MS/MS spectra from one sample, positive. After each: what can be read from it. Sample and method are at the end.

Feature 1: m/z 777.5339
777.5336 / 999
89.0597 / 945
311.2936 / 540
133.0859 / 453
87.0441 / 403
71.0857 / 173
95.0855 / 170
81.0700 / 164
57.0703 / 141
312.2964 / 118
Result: Likely formula C39H78O13 ([M+Na]+, ion C39H78NaO13+). This ion alone may not settle the call. RT 8.1 min.
Annotated peaks: 57.0703 C4H9+; 71.0857 C5H11+; 81.0700 C6H9+; 87.0441 C4H7O2+; 89.0597 C4H9O2+; 95.0855 C7H11+; 311.2936 C20H39O2+; 777.5336 precursor

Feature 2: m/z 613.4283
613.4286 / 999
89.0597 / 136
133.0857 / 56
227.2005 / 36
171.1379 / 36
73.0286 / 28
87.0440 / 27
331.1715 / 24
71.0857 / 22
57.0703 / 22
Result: Best ion formula, uncertain: C32H62NaO9+. This ion alone may not settle the call. RT 8.1 min.
Annotated peaks: 57.0703 C4H9+; 71.0857 C5H11+; 73.0286 C3H5O2+; 87.0440 C4H7O2+; 171.1379 C10H19O2+; 227.2005 C14H27O2+; 331.1715 C14H28NaO7+; 613.4286 precursor

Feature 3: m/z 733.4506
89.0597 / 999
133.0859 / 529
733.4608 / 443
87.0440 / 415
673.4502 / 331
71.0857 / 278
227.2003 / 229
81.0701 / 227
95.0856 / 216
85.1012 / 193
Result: Best ion formula, uncertain: C36H70KO12+. This ion alone may not settle the call. RT 8.0 min.
Annotated peaks: 71.0857 C5H11+; 81.0701 C6H9+; 85.1012 C6H13+; 87.0440 C4H7O2+; 89.0597 C4H9O2+; 95.0856 C7H11+; 227.2003 C14H27O2+

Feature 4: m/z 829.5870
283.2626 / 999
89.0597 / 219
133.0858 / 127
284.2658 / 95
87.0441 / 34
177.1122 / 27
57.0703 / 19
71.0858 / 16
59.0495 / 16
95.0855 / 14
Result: [M+H]+ of C42H84O15; a weak lead is CCCCCCCCCCCCCCCC(=O)OCCOCCOCCOCCOCCOCCOCCOCCOCCOCCOCCOCCOCCO or something close to it. RT 7.8 min.
Structure candidates for C42H84O15 [M+H]+, most likely first: 0.66 CCCCCCCCCCCCCCCC(=O)OCCOCCOCCOCCOCCOCCOCCOCCOCCOCCOCCOCCOCCO; 0.34 not listed
Annotated peaks: 89.0597 C4H9O2+; 283.2626 C18H35O2+

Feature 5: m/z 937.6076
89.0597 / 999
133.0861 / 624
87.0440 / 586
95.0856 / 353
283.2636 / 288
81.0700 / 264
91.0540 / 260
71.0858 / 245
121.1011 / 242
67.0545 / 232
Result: Small ions: 121.1011 C9H13+, 95.0856 C7H11+, 91.0540 C7H7+, 89.0597 C4H9O2+, 87.0440 C4H7O2+, 81.0700 C6H9+, 71.0858 C5H11+, 67.0545 C5H7+. Possible markers: 91.0540 (benzyl or tropylium), 89.0597 (polyethylene glycol unit). Formula: undetermined. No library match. RT 7.8 min.

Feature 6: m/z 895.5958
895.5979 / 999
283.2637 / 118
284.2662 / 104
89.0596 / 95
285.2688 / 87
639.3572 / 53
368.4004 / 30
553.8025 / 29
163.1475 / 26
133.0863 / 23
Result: [M+Na]+ of C44H88O16; a weak lead is CCCCCCCCCCCCCCCC(=O)OCCOCCOCCOCCOCCOCCOCCOCCOCCOCCOCCOCCOCCOCCO or something close to it. This ion alone may not settle the call. RT 7.8 min.
Annotated peaks: 89.0596 C4H9O2+; 163.1475 C12H19+; 283.2637 C18H35O2+; 639.3572 C28H56NaO14+; 895.5979 precursor

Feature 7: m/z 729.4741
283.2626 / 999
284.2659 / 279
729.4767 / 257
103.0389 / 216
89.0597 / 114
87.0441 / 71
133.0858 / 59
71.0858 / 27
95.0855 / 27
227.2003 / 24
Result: Likely formula C37H70O12 ([M+Na]+, ion C37H70NaO12+). This ion alone may not settle the call. RT 7.8 min.
Annotated peaks: 87.0441 C4H7O2+; 89.0597 C4H9O2+; 103.0389 C4H7O3+; 283.2626 C18H35O2+; 729.4767 precursor

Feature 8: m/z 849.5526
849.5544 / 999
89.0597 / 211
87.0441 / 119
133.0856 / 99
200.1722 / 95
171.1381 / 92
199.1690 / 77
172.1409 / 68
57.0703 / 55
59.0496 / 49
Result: [M+Na]+ of C42H82O15; a weak lead is CCCCCCCCCC(=O)OCCOCCOCCOCCOCCOCCOCCOCCOCCOCCOCCOCCOC(=O)CCCCCCC or something close to it. This ion alone may not settle the call. RT 7.9 min.
Annotated peaks: 57.0703 C4H9+; 59.0496 C3H7O+; 87.0441 C4H7O2+; 89.0597 C4H9O2+; 171.1381 C10H19O2+; 199.1690 C12H23O2+; 849.5544 precursor

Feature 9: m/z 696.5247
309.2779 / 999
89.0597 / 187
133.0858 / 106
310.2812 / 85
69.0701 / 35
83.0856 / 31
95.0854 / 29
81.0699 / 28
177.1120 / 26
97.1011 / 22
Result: [M+NH4]+ of C36H70O11; a weak lead is CCCCCCCCC=CCCCCCCCC(=O)OCCOCCOCCOCCOCCOCCOCCOCCOCCO or something close to it. RT 8.0 min.
Structure candidates for C36H70O11 [M+NH4]+, most likely first: 0.65 CCCCCCCCC=CCCCCCCCC(=O)OCCOCCOCCOCCOCCOCCOCCOCCOCCO; 0.35 not listed
Annotated peaks: 89.0597 C4H9O2+; 309.2779 C20H37O2+

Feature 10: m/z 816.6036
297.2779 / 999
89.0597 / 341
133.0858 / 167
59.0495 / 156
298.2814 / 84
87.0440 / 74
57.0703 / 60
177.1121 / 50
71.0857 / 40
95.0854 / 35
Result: Likely formula C41H82O14 ([M+NH4]+, ion C41H86NO14+). RT 8.1 min.
Structure candidates for C41H82O14 [M+NH4]+, most likely first: 0.13 CCCCCCCCCCCCCCCCC(=O)OCCOCCOCCOCCOCCOCCOCCOCCOCCOCCOCCOCCO (in silico); 0.87 not listed
Annotated peaks: 57.0703 C4H9+; 59.0495 C3H7O+; 87.0440 C4H7O2+; 89.0597 C4H9O2+; 177.1121 C8H17O4+; 297.2779 C19H37O2+

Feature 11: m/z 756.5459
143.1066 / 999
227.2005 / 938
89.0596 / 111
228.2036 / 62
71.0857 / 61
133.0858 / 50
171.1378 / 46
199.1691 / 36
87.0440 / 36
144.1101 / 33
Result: [M+NH4]+ of C38H74O13; probably CCCCCCCCCCCC(=O)OCCOCCOCCOCCOCCOCCOCCOCCOCCOCCOC(=O)CCCCC or a near isomer. Likely class: Glycerolipids. RT 8.1 min.
Structure candidates for C38H74O13 [M+NH4]+, most likely first: 0.73 CCCCCCCCCCCC(=O)OCCOCCOCCOCCOCCOCCOCCOCCOCCOCCOC(=O)CCCCC; 0.27 not listed
Annotated peaks: 71.0857 C5H11+; 89.0596 C4H9O2+; 143.1066 C8H15O2+; 171.1378 C10H19O2+; 227.2005 C14H27O2+

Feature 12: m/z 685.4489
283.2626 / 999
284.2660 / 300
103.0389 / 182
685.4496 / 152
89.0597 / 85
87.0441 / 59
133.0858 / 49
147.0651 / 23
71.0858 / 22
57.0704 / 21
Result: Likely formula C35H66O11 ([M+Na]+, ion C35H66NaO11+). This ion alone may not settle the call. RT 7.8 min.
Annotated peaks: 87.0441 C4H7O2+; 89.0597 C4H9O2+; 103.0389 C4H7O3+; 283.2626 C18H35O2+; 685.4496 precursor

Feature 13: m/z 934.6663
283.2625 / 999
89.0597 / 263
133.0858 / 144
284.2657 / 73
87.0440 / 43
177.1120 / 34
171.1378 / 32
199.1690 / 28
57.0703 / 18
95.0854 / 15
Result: [M+NH4]+ of C46H92O17; probably CCCCCCCCCCCCCCCC(=O)OCCOCCOCCOCCOCCOCCOCCOCCOCCOCCOCCOCCOCCOCCOCCO or a near isomer. RT 7.8 min.
Structure candidates for C46H92O17 [M+NH4]+, most likely first: 0.71 CCCCCCCCCCCCCCCC(=O)OCCOCCOCCOCCOCCOCCOCCOCCOCCOCCOCCOCCOCCOCCOCCO; 0.29 not listed
Annotated peaks: 87.0440 C4H7O2+; 89.0597 C4H9O2+; 283.2625 C18H35O2+

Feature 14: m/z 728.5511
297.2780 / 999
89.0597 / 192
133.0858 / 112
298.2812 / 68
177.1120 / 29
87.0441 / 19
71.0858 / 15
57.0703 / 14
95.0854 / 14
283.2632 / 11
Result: Likely formula C37H74O12 ([M+NH4]+, ion C37H78NO12+). RT 8.1 min.
Structure candidates for C37H74O12 [M+NH4]+, most likely first: 0.19 CCCCCCCCCCCCCCCCC(=O)OCCOCCOCCOCCOCCOCCOCCOCCOCCOCCO (in silico); 0.81 not listed
Annotated peaks: 89.0597 C4H9O2+; 297.2780 C19H37O2+

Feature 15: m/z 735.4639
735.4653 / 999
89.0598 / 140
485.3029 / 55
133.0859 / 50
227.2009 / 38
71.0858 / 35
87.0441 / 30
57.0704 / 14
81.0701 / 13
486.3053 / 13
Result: Small ions: 89.0598 C4H9O2+, 87.0441 C4H7O2+, 81.0701 C6H9+, 71.0858 C5H11+, 57.0704 C4H9+. Possible markers: 89.0598 (polyethylene glycol unit). Formula: undetermined. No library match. RT 7.9 min.

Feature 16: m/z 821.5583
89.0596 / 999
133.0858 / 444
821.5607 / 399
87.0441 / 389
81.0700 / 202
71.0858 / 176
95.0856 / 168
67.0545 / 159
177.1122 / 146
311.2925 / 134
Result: Likely formula C41H82O14 ([M+Na]+, ion C41H82NaO14+). This ion alone may not settle the call. RT 8.1 min.
Annotated peaks: 67.0545 C5H7+; 71.0858 C5H11+; 81.0700 C6H9+; 87.0441 C4H7O2+; 89.0596 C4H9O2+; 95.0856 C7H11+; 177.1122 C8H17O4+; 821.5607 precursor

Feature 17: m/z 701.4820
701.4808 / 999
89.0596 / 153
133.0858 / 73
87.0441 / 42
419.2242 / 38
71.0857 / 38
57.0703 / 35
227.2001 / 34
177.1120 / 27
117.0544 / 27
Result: [M+Na]+ of C36H70O11; a weak lead is CCCCCCCCC=CCCCCCCCC(=O)OCCOCCOCCOCCOCCOCCOCCOCCOCCO or something close to it. This ion alone may not settle the call. RT 8.0 min.
Annotated peaks: 57.0703 C4H9+; 71.0857 C5H11+; 87.0441 C4H7O2+; 89.0596 C4H9O2+; 117.0544 C5H9O3+; 177.1120 C8H17O4+; 227.2001 C14H27O2+; 419.2242 C18H36NaO9+; 701.4808 precursor

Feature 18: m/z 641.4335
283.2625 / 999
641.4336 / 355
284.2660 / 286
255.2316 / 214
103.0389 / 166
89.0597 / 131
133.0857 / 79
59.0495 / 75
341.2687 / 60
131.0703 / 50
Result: Small ions: 131.0703 C6H11O3+, 103.0389 C4H7O3+, 89.0597 C4H9O2+, 59.0495 C3H7O+. Formula: undetermined. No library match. RT 7.9 min.

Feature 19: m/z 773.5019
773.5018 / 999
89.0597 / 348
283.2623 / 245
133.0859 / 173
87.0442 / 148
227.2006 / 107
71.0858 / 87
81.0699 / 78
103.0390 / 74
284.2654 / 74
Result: Best ion formula, uncertain: C39H74NaO13+. This ion alone may not settle the call. RT 7.8 min.
Annotated peaks: 71.0858 C5H11+; 81.0699 C6H9+; 87.0442 C4H7O2+; 89.0597 C4H9O2+; 103.0390 C4H7O3+; 227.2006 C14H27O2+; 283.2623 C18H35O2+; 773.5018 precursor

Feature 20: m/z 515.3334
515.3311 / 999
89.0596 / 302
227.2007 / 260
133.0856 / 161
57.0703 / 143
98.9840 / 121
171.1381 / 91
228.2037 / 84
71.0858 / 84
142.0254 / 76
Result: Small ions: 171.1381 C10H19O2+, 89.0596 C4H9O2+, 71.0858 C5H11+, 57.0703 C4H9+. Possible markers: 89.0596 (polyethylene glycol unit). Tentative formulas, best first: C29H48NaO6+, score 0.17. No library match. RT 8.0 min.

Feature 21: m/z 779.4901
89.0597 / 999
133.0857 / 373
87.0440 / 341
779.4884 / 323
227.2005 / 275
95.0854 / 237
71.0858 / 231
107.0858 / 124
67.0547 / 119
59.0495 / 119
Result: Small ions: 107.0858 C8H11+, 95.0854 C7H11+, 89.0597 C4H9O2+, 87.0440 C4H7O2+, 71.0858 C5H11+, 67.0547 C5H7+, 59.0495 C3H7O+. Possible markers: 89.0597 (polyethylene glycol unit). Formula: undetermined. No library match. RT 7.9 min.

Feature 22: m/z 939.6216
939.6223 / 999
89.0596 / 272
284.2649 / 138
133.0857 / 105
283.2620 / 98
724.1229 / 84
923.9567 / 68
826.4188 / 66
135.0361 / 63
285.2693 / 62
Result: [M+Na]+ of C46H92O17; a weak lead is CCCCCCCCCCCCCCCC(=O)OCCOCCOCCOCCOCCOCCOCCOCCOCCOCCOCCOCCOCCOCCOCCO or something close to it. This ion alone may not settle the call. RT 7.8 min.
Annotated peaks: 89.0596 C4H9O2+; 283.2620 C18H35O2+; 939.6223 precursor

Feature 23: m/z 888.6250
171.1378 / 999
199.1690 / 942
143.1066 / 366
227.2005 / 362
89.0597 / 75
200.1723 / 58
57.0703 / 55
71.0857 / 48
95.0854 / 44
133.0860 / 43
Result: Likely formula C44H86O16 ([M+NH4]+, ion C44H90NO16+). RT 7.9 min.
Annotated peaks: 57.0703 C4H9+; 71.0857 C5H11+; 89.0597 C4H9O2+; 95.0854 C7H11+; 143.1066 C8H15O2+; 171.1378 C10H19O2+; 199.1690 C12H23O2+; 227.2005 C14H27O2+

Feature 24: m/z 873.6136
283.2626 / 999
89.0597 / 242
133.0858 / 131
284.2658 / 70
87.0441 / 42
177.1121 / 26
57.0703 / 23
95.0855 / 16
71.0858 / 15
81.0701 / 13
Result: [M+H]+ of C44H88O16; a weak lead is CCCCCCCCCCCCCCCC(=O)OCCOCCOCCOCCOCCOCCOCCOCCOCCOCCOCCOCCOCCOCCO or something close to it. RT 7.8 min.
Structure candidates for C44H88O16 [M+H]+, most likely first: 0.63 CCCCCCCCCCCCCCCC(=O)OCCOCCOCCOCCOCCOCCOCCOCCOCCOCCOCCOCCOCCOCCO; 0.37 not listed
Annotated peaks: 87.0441 C4H7O2+; 89.0597 C4H9O2+; 283.2626 C18H35O2+

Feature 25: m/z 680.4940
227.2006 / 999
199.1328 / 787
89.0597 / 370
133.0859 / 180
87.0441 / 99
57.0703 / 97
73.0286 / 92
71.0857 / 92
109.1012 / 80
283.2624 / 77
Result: Likely formula C35H66O11 ([M+NH4]+, ion C35H70NO11+). RT 7.9 min.
Annotated peaks: 57.0703 C4H9+; 71.0857 C5H11+; 73.0286 C3H5O2+; 87.0441 C4H7O2+; 89.0597 C4H9O2+; 109.1012 C8H13+; 199.1328 C11H19O3+; 227.2006 C14H27O2+; 283.2624 C18H35O2+

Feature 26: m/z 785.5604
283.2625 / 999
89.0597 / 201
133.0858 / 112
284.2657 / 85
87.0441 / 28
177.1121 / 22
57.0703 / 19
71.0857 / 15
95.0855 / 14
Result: [M+H]+ of C40H80O14; probably CCCCCCCCCCCCCCCC(=O)OCCOCCOCCOCCOCCOCCOCCOCCOCCOCCOCCOCCO or a near isomer. RT 7.9 min.
Structure candidates for C40H80O14 [M+H]+, most likely first: 0.72 CCCCCCCCCCCCCCCC(=O)OCCOCCOCCOCCOCCOCCOCCOCCOCCOCCOCCOCCO; 0.28 not listed
Annotated peaks: 89.0597 C4H9O2+; 283.2625 C18H35O2+

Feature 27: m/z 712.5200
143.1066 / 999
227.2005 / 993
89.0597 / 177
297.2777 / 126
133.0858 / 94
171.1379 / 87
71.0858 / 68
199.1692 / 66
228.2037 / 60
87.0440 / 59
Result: [M+NH4]+ of C36H70O12; probably CCCCCCCCCCCC(=O)OCCOCCOCCOCCOCCOCCOCCOCCOCCOC(=O)CCCCC or a near isomer. RT 8.1 min.
Structure candidates for C36H70O12 [M+NH4]+, most likely first: 0.72 CCCCCCCCCCCC(=O)OCCOCCOCCOCCOCCOCCOCCOCCOCCOC(=O)CCCCC; 0.28 not listed
Annotated peaks: 71.0858 C5H11+; 87.0440 C4H7O2+; 89.0597 C4H9O2+; 143.1066 C8H15O2+; 171.1379 C10H19O2+; 199.1692 C12H23O2+; 227.2005 C14H27O2+; 297.2777 C19H37O2+

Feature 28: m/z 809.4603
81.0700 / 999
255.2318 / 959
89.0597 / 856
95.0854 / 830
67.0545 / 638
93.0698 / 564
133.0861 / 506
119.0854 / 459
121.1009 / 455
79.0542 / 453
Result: Small ions: 121.1009 C9H13+, 119.0854 C9H11+, 95.0854 C7H11+, 93.0698 C7H9+, 89.0597 C4H9O2+, 81.0700 C6H9+, 79.0542 C6H7+, 67.0545 C5H7+. Possible markers: 89.0597 (polyethylene glycol unit). Formula: undetermined. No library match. RT 8.0 min.

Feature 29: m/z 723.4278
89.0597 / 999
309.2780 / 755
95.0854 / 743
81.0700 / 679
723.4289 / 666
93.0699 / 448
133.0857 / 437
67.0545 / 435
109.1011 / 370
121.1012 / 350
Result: Best ion formula, uncertain: C39H63O12+. A better scan would help confirm this. RT 8.1 min.
Annotated peaks: 67.0545 C5H7+; 81.0700 C6H9+; 89.0597 C4H9O2+; 93.0699 C7H9+; 95.0854 C7H11+; 109.1011 C8H13+; 121.1012 C9H13+; 309.2780 C20H37O2+; 723.4289 precursor

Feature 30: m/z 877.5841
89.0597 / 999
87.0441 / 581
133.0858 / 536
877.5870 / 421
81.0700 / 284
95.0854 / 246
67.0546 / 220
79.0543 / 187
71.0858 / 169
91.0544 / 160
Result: Best ion formula, uncertain: C44H86NaO15+. This ion alone may not settle the call. RT 8.0 min.
Annotated peaks: 67.0546 C5H7+; 71.0858 C5H11+; 79.0543 C6H7+; 81.0700 C6H9+; 87.0441 C4H7O2+; 89.0597 C4H9O2+; 91.0544 C7H7+; 95.0854 C7H11+; 877.5870 precursor

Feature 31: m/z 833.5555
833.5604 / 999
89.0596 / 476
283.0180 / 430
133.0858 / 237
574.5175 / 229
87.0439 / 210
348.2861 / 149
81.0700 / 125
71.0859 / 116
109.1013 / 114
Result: Best ion formula, uncertain: C42H82NaO14+. This ion alone may not settle the call. RT 8.0 min.
Annotated peaks: 71.0859 C5H11+; 81.0700 C6H9+; 87.0439 C4H7O2+; 89.0596 C4H9O2+; 109.1013 C8H13+; 833.5604 precursor

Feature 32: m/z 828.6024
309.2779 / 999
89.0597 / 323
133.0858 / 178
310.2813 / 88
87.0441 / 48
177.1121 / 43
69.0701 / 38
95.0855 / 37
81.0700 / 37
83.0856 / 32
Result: [M+NH4]+ of C42H82O14; a weak lead is CCCCCCCCC=CCCCCCCCC(=O)OCCOCCOCCOCCOCCOCCOCCOCCOCCOCCOCCOCCO or something close to it. RT 8.0 min.
Structure candidates for C42H82O14 [M+NH4]+, most likely first: 0.69 CCCCCCCCC=CCCCCCCCC(=O)OCCOCCOCCOCCOCCOCCOCCOCCOCCOCCOCCOCCO; 0.31 not listed
Annotated peaks: 87.0441 C4H7O2+; 89.0597 C4H9O2+; 177.1121 C8H17O4+; 309.2779 C20H37O2+

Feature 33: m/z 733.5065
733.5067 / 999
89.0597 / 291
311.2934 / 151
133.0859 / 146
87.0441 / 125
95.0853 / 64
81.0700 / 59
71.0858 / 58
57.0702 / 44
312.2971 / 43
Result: Likely formula C37H74O12 ([M+Na]+, ion C37H74NaO12+). This ion alone may not settle the call. RT 8.1 min.
Annotated peaks: 57.0702 C4H9+; 71.0858 C5H11+; 81.0700 C6H9+; 87.0441 C4H7O2+; 89.0597 C4H9O2+; 95.0853 C7H11+; 311.2934 C20H39O2+; 733.5067 precursor

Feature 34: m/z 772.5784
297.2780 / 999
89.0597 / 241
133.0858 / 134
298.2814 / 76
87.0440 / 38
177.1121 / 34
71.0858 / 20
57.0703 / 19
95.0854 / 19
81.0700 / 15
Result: Likely formula C39H78O13 ([M+NH4]+, ion C39H82NO13+). RT 8.1 min.
Structure candidates for C39H78O13 [M+NH4]+, most likely first: 0.19 CCCCCCCCCCCCCCCCC(=O)OCCOCCOCCOCCOCCOCCOCCOCCOCCOCCOCCO (in silico); 0.81 not listed
Annotated peaks: 89.0597 C4H9O2+; 297.2780 C19H37O2+

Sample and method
Organism or sample type: Homo sapiens
Mass spectrometer: Q Exactive
Study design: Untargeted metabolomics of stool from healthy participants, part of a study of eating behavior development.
Clinical group: healthy
Extract: ethanol-water (9:1)
Method: C18 RP-UHPLC, Q Exactive, positive mode
Material: stool
Project: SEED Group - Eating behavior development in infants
Keywords: Metabolomics
Repository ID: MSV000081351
